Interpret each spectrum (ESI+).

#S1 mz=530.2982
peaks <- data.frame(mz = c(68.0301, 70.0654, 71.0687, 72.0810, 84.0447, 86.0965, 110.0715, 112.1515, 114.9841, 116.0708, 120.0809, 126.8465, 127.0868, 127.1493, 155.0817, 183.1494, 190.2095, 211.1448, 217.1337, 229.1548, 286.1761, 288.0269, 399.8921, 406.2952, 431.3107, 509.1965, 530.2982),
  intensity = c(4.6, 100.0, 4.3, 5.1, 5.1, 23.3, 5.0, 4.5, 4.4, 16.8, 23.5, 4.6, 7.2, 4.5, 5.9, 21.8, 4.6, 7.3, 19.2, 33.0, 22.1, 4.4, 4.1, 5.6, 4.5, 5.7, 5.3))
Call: [M+H]+ of C27H39N5O6; a weak lead is CCC(C)C(NC(=O)C1CCCN1C(=O)CNC(=O)C1CCCN1C(=O)C(N)Cc1ccccc1)C(=O)O or something close to it. (p = 0.52). RT = 4.3 min.
Peaks:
- m/z 70.0654 C4H8N+
- m/z 72.0810 C4H10N+
- m/z 84.0447 C4H6NO+
- m/z 86.0965 C5H12N+
- m/z 110.0715 C5H8N3+
- m/z 116.0708 C5H10NO2+
- m/z 120.0809 C8H10N+
- m/z 127.0868 C6H11N2O+
- m/z 127.1493 C9H19+
- m/z 155.0817 C7H11N2O2+
- m/z 183.1494 C10H19N2O+
- m/z 211.1448 C11H19N2O2+
- m/z 217.1337 C13H17N2O+
- m/z 229.1548 C11H21N2O3+
- m/z 286.1761 C13H24N3O4+
- m/z 406.2952 C24H40NO4+
- m/z 530.2982 precursor
Ranked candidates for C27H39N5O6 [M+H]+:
- 40% CCC(C)C(NC(=O)C1CCCN1C(=O)CNC(=O)C1CCCN1C(=O)C(N)Cc1ccccc1)C(=O)O
- 4% CC(C)CC(NC(=O)C1CCCN1C(=O)CNC(=O)C1CCCN1C(=O)C(N)Cc1ccccc1)C(=O)O (in silico)
- 56% other

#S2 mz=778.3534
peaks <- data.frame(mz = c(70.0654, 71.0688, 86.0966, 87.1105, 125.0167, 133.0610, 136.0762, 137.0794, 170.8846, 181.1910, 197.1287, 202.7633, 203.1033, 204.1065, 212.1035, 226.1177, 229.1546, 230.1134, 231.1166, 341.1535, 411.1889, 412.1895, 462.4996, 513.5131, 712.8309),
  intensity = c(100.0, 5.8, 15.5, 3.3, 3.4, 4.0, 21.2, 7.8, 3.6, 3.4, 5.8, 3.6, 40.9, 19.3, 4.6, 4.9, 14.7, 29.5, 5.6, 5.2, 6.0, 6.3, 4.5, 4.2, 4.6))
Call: Tentative composition C35H50N7O13+. The selected precursor is its M+2 isotope peak. (p = 0.51). RT = 4.1 min

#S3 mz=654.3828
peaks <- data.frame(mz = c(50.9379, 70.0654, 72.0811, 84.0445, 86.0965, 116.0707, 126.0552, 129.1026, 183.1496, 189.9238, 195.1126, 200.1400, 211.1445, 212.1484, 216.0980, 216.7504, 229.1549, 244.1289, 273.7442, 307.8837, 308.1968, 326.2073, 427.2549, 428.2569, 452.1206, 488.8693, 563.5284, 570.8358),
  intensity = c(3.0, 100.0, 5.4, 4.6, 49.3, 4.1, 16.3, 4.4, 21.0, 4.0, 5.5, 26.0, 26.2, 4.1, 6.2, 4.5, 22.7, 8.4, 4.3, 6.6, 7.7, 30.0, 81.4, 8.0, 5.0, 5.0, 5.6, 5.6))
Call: C30H52N7O9+; most likely C30H51N7O9 as [M+H]+. No structure assigned. (p = 0.90). RT = 4.2 min.
Peaks:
- m/z 70.0654 C4H8N+
- m/z 72.0811 C4H10N+
- m/z 84.0445 C4H6NO+
- m/z 86.0965 C5H12N+
- m/z 116.0707 C5H10NO2+
- m/z 126.0552 C6H8NO2+
- m/z 129.1026 C6H13N2O+
- m/z 183.1496 C10H19N2O+
- m/z 195.1126 C10H15N2O2+
- m/z 200.1400 C9H18N3O2+
- m/z 211.1445 C11H19N2O2+
- m/z 216.0980 C8H14N3O4+
- m/z 229.1549 C11H21N2O3+
- m/z 244.1289 C10H18N3O4+
- m/z 308.1968 C16H26N3O3+
- m/z 326.2073 C16H28N3O4+
- m/z 427.2549 C20H35N4O6+
Ranked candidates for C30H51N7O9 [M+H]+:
- 52% CCC(C)C(NC(=O)C(N)CC(N)=O)C(=O)N1CCCC1C(=O)N1CCCC1C(=O)NC(CC(C)C)C(=O)NC(C(=O)O)C(C)O
- 6% CC(C)CC(NC(=O)C1CCCN1C(=O)C1CCCN1C(=O)C(CC(C)C)NC(=O)C(N)CC(N)=O)C(=O)NC(C(=O)O)C(C)O
- 3% CCC(C)C(NC(=O)C1CCCN1C(=O)C1CCCN1C(=O)C(NC(=O)C(N)CC(N)=O)C(C)CC)C(=O)NC(C(=O)O)C(C)O (in silico)
- 39% other

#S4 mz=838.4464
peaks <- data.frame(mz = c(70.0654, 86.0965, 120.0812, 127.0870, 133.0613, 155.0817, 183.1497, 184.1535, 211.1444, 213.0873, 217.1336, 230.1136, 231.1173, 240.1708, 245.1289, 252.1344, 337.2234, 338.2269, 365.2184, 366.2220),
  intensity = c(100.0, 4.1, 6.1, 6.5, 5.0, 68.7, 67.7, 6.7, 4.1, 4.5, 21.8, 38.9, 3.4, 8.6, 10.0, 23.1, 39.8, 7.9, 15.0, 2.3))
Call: [M+H]+ of C41H59N9O10; a weak lead is CCC(C)C(NC(=O)C1CCCN1C(=O)CNC(=O)C1CCCN1C(=O)C(Cc1ccccc1)NC(=O)C1CCCN1)C(=O)N1CCCC1C(=O)NC(CC(N)=O)C(=O)O or something close to it. (p = 0.51). RT = 4.3 min.
Peaks:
- m/z 70.0654 C4H8N+
- m/z 86.0965 C5H12N+
- m/z 120.0812 C8H10N+
- m/z 127.0870 C6H11N2O+
- m/z 133.0613 C4H9N2O3+
- m/z 155.0817 C7H11N2O2+
- m/z 183.1497 C10H19N2O+
- m/z 211.1444 C11H19N2O2+
- m/z 213.0873 C9H13N2O4+
- m/z 217.1336 C13H17N2O+
- m/z 230.1136 C9H16N3O4+
- m/z 240.1708 C12H22N3O2+
- m/z 245.1289 C14H17N2O2+
- m/z 252.1344 C12H18N3O3+
Ranked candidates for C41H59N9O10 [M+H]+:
- 42% CCC(C)C(NC(=O)C1CCCN1C(=O)CNC(=O)C1CCCN1C(=O)C(Cc1ccccc1)NC(=O)C1CCCN1)C(=O)N1CCCC1C(=O)NC(CC(N)=O)C(=O)O
- 3% CC(C)CC(NC(=O)C1CCCN1C(=O)CNC(=O)C1CCCN1C(=O)C(Cc1ccccc1)NC(=O)C1CCCN1)C(=O)N1CCCC1C(=O)NC(CC(N)=O)C(=O)O (in silico)
- 55% other

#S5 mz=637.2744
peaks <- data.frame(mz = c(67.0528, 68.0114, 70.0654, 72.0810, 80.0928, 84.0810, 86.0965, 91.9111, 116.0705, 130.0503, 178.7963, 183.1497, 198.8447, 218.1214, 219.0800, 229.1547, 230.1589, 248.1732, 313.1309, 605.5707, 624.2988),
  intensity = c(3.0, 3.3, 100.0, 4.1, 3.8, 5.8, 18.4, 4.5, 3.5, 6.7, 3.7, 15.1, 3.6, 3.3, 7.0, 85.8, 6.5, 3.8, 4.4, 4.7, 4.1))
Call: Low-mass fragments fit 130.0503 C5H8NO3+, 86.0965 C5H12N+, 84.0810 C5H10N+, 70.0654 C4H8N+. Often a marker: 86.0965 (leucine or isoleucine immonium), 70.0654 (proline immonium); isomers are possible. RT = 4.2 min

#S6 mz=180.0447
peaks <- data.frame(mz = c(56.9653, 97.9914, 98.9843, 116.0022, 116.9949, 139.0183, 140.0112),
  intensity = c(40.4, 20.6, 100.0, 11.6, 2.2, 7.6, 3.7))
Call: Reads as calcium adduct ion (CaC6H10N3O+). (p = 0.73). RT = 4.2 min

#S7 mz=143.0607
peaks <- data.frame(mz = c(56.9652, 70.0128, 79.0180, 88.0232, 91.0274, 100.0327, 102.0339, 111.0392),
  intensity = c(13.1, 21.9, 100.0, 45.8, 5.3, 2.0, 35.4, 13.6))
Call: Tentative composition C9H7N2+. Another ion of the same compound would help confirm this. Much of the strong signal is not assigned to this ion. RT = 4.2 min

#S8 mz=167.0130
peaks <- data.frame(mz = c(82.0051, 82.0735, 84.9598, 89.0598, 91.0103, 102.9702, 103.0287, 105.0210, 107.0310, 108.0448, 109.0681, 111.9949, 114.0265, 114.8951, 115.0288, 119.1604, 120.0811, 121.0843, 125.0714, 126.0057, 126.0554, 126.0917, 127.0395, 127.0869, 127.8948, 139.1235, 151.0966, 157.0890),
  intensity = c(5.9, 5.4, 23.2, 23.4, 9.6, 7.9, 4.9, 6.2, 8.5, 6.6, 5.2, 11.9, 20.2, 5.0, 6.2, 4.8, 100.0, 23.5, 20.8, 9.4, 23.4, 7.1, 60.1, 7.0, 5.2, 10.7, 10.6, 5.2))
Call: Unassigned. RT = 4.3 min

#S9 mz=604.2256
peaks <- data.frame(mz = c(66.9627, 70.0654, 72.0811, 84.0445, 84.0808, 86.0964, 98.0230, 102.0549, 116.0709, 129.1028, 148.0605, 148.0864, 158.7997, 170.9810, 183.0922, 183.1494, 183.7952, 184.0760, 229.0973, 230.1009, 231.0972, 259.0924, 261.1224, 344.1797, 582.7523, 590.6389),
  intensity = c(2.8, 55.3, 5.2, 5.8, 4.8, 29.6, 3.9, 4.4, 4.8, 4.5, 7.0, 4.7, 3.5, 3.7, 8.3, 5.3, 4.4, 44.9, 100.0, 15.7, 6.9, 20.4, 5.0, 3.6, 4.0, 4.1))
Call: Low-mass fragments fit 86.0964 C5H12N+, 84.0445 C4H6NO+, 72.0811 C4H10N+, 70.0654 C4H8N+. Often a marker: 70.0654 (proline immonium); isomers are possible. RT = 4.1 min

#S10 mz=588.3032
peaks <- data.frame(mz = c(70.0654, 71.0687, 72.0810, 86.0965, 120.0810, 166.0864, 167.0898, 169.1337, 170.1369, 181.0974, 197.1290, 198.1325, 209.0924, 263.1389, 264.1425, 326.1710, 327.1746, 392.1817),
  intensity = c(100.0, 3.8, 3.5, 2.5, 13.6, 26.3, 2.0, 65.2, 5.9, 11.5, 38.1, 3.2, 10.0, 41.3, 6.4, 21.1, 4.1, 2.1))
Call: [M+H]+ of C29H41N5O8; a weak lead is CC(C)C(NC(=O)C1CCCN1)C(=O)NC(CCC(=O)O)C(=O)N1CCCC1C(=O)NC(Cc1ccccc1)C(=O)O or something close to it. (p = 0.52). RT = 4.1 min.
Peaks:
- m/z 70.0654 C4H8N+
- m/z 120.0810 C8H10N+
- m/z 166.0864 C9H12NO2+
- m/z 169.1337 C9H17N2O+
- m/z 181.0974 C9H13N2O2+
- m/z 197.1290 C10H17N2O2+
- m/z 209.0924 C10H13N2O3+
- m/z 263.1389 C14H19N2O3+
- m/z 326.1710 C15H24N3O5+
Ranked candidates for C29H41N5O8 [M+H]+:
- 39% CC(C)C(NC(=O)C1CCCN1)C(=O)NC(CCC(=O)O)C(=O)N1CCCC1C(=O)NC(Cc1ccccc1)C(=O)O
- 6% CC(C)C(N)C(=O)N1CCCC1C(=O)NC(CCC(=O)O)C(=O)N1CCCC1C(=O)NC(Cc1ccccc1)C(=O)O (in silico)
- 55% other

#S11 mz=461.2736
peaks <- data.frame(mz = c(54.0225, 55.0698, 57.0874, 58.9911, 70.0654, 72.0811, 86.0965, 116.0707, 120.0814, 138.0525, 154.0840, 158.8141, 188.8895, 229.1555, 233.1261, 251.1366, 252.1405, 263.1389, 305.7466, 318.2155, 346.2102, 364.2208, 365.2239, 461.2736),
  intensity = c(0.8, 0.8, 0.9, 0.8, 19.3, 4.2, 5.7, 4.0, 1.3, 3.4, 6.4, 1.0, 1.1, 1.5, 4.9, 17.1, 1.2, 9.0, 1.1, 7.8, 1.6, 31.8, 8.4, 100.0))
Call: C22H38N4NaO5+; most likely C22H38N4O5 as [M+Na]+. No structure assigned. (p = 0.83). RT = 4.2 min.
Peaks:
- m/z 70.0654 C4H8N+
- m/z 72.0811 C4H10N+
- m/z 86.0965 C5H12N+
- m/z 116.0707 C5H10NO2+
- m/z 120.0814 C8H10N+
- m/z 138.0525 C5H9NNaO2+
- m/z 154.0840 C6H13NNaO2+
- m/z 229.1555 C11H21N2O3+
- m/z 233.1261 C11H18N2NaO2+
- m/z 263.1389 C14H19N2O3+
- m/z 318.2155 C16H29N3NaO2+
- m/z 346.2102 C17H29N3NaO3+
- m/z 364.2208 C17H31N3NaO4+
- m/z 461.2736 precursor

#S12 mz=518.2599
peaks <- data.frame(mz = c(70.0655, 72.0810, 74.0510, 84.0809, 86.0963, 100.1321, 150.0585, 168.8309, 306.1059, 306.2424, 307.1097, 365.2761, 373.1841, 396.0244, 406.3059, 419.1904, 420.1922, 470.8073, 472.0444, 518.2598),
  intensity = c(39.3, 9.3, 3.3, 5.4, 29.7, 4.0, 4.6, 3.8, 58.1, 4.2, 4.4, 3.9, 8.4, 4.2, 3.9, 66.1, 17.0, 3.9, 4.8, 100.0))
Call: C23H37N5NaO7+; most likely C23H37N5O7 as [M+Na]+. No structure assigned. Another ion of the same compound would help confirm this. (p = 0.88). RT = 4.2 min.
Peaks:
- m/z 70.0655 C4H8N+
- m/z 72.0810 C4H10N+
- m/z 84.0809 C5H10N+
- m/z 86.0963 C5H12N+
- m/z 306.2424 C19H32NO2+
- m/z 373.1841 C17H26N4NaO4+
- m/z 419.1904 C18H28N4NaO6+
- m/z 518.2598 precursor

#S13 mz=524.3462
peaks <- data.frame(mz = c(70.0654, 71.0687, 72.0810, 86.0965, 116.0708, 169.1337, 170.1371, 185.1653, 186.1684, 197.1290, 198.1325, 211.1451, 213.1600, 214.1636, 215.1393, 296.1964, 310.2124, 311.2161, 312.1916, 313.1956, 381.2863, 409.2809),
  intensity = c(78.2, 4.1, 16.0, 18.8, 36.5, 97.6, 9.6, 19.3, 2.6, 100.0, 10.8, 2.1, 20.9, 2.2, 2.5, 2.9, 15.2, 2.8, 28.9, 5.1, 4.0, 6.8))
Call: [M+H]+ of C26H45N5O6; a weak lead is CC(C)CC(NC(=O)C(N)C(C)C)C(=O)N1CCCC1C(=O)NC(C(=O)N1CCCC1C(=O)O)C(C)C or something close to it. Likely class: Polypeptides. (p = 0.61). RT = 4.2 min.
Peaks:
- m/z 70.0654 C4H8N+
- m/z 72.0810 C4H10N+
- m/z 86.0965 C5H12N+
- m/z 116.0708 C5H10NO2+
- m/z 169.1337 C9H17N2O+
- m/z 185.1653 C10H21N2O+
- m/z 197.1290 C10H17N2O2+
- m/z 213.1600 C11H21N2O2+
- m/z 310.2124 C16H28N3O3+
- m/z 312.1916 C15H26N3O4+
- m/z 381.2863 C20H37N4O3+
- m/z 409.2809 C21H37N4O4+
Ranked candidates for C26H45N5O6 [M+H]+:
- 61% CC(C)CC(NC(=O)C(N)C(C)C)C(=O)N1CCCC1C(=O)NC(C(=O)N1CCCC1C(=O)O)C(C)C
- 3% CCC(C)C(NC(=O)C(N)C(C)C)C(=O)N1CCCC1C(=O)NC(C(=O)N1CCCC1C(=O)O)C(C)C (in silico)
- 36% other

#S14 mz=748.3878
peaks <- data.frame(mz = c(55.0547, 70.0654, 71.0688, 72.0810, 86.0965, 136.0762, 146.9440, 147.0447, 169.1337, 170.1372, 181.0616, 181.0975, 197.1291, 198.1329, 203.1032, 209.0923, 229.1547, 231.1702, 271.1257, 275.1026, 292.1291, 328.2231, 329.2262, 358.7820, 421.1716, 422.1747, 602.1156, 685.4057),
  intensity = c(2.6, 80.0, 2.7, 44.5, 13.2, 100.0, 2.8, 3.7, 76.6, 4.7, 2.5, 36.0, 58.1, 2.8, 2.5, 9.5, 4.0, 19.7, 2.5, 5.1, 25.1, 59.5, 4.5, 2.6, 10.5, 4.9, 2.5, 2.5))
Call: [M+H]+ of C35H53N7O11; a weak lead is CC(C)CC(NC(=O)C(NC(=O)C1CCCN1C(=O)C(CCC(=O)O)NC(=O)C(CCC(N)=O)NC(=O)C(N)Cc1ccc(O)cc1)C(C)C)C(=O)O or something close to it. Likely class: Carboxylic acids and derivatives. (p = 0.52). RT = 4.1 min.
Peaks:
- m/z 70.0654 C4H8N+
- m/z 72.0810 C4H10N+
- m/z 86.0965 C5H12N+
- m/z 136.0762 C8H10NO+
- m/z 169.1337 C9H17N2O+
- m/z 181.0975 C9H13N2O2+
- m/z 197.1291 C10H17N2O2+
- m/z 209.0923 C10H13N2O3+
- m/z 231.1702 C11H23N2O3+
- m/z 275.1026 C14H15N2O4+
- m/z 292.1291 C14H18N3O4+
- m/z 328.2231 C16H30N3O4+
Ranked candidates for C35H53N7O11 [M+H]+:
- 37% CC(C)CC(NC(=O)C(NC(=O)C1CCCN1C(=O)C(CCC(=O)O)NC(=O)C(CCC(N)=O)NC(=O)C(N)Cc1ccc(O)cc1)C(C)C)C(=O)O
- 63% other

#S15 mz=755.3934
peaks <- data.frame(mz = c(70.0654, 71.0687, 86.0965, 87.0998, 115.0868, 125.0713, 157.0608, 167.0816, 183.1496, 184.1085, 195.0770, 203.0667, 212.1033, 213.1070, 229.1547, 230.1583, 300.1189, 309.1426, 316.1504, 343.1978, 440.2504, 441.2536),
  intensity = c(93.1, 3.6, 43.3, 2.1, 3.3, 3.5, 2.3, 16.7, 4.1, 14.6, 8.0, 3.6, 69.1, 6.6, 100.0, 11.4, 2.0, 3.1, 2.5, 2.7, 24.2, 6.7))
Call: C33H55N8O12+; most likely C33H54N8O12 as [M+H]+. No structure assigned. (p = 0.88). RT = 4.1 min.
Peaks:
- m/z 70.0654 C4H8N+
- m/z 86.0965 C5H12N+
- m/z 167.0816 C8H11N2O2+
- m/z 183.1496 C10H19N2O+
- m/z 184.1085 C8H14N3O2+
- m/z 195.0770 C9H11N2O3+
- m/z 212.1033 C9H14N3O3+
- m/z 229.1547 C11H21N2O3+

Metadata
Source: Staphylococcus aureus
Mass spectrometer: Q Exactive
Preparation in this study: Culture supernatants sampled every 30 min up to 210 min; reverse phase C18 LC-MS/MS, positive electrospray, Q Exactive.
Sample: material: culture supernatant; method: C18 reverse phase, positive mode, Q Exactive; time: 180 min; medium: RPMI + 10% LB
Project: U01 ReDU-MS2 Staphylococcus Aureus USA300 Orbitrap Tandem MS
